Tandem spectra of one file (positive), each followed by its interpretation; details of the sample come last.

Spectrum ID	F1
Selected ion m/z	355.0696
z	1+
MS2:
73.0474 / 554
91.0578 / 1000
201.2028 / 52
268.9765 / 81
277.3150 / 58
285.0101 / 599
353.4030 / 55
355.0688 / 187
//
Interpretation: Likely siloxane background ion. Confidence 0.95. RT 15.6 min.

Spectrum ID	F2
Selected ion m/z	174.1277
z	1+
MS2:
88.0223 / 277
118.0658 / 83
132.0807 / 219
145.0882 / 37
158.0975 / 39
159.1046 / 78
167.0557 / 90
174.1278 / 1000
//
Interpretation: Likely 2,2,4-Trimethyl-1,2-dihydroquinoline, CC1=CC(C)(C)Nc2ccccc21 (C12H15N, [M+H]+). Confidence 0.71. RT 15.6 min.
Candidates for C12H15N [M+H]+, with the chance of each: 2,2,4-Trimethyl-1,2-dihydroquinoline, CC1=CC(C)(C)Nc2ccccc21 (0.71); something else (0.29)
Assigned peaks: 174.1278 precursor; 159.1046 C11H13N+•; 158.0975 C11H12N+; 145.0882 C10H11N+•; 132.0807 C9H10N+; 118.0658 C8H8N+

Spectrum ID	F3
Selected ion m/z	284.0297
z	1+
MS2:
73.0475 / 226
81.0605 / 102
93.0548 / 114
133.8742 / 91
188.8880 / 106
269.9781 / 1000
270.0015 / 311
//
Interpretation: Likely inorganic or metal-containing ion. A better scan would help confirm this. Confidence 0.78. RT 15.6 min.

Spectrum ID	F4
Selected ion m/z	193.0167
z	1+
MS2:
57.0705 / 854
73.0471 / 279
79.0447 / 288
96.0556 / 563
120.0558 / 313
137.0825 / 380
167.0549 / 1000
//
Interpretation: Likely siloxane background ion. Confidence 0.95. RT 15.7 min.

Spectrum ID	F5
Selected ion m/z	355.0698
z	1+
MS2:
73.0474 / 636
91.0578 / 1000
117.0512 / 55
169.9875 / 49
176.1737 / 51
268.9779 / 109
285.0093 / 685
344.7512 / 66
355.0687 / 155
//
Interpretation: Likely siloxane background ion. Confidence 0.95. RT 15.7 min.

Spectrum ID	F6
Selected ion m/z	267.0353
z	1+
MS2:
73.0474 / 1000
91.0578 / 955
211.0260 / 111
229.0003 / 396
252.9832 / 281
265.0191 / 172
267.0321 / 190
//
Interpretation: Probably not a sample metabolite as such: iron adduct ion, FeC8H19O4S+. A better scan would help confirm this. Confidence 0.83. RT 15.7 min.

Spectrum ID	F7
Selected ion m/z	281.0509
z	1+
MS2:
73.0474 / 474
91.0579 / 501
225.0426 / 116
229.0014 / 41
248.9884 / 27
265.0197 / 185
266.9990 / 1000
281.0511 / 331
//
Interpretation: Likely siloxane background ion. Confidence 0.95. RT 15.7 min.

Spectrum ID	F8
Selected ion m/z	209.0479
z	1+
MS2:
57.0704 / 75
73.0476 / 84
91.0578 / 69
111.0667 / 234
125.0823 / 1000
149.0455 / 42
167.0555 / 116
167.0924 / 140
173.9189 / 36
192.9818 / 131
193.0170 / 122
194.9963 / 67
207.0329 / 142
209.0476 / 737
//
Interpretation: By mass alone: 111.0667 C4H7N4+, 57.0704 C4H9+. RT 15.7 min.

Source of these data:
Source given for the study: environmental samples
MS platform: Q Exactive
Material: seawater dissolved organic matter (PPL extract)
Method: LC-MS/MS positive mode, Q Exactive
Setting: shipboard incubation experiment
Study: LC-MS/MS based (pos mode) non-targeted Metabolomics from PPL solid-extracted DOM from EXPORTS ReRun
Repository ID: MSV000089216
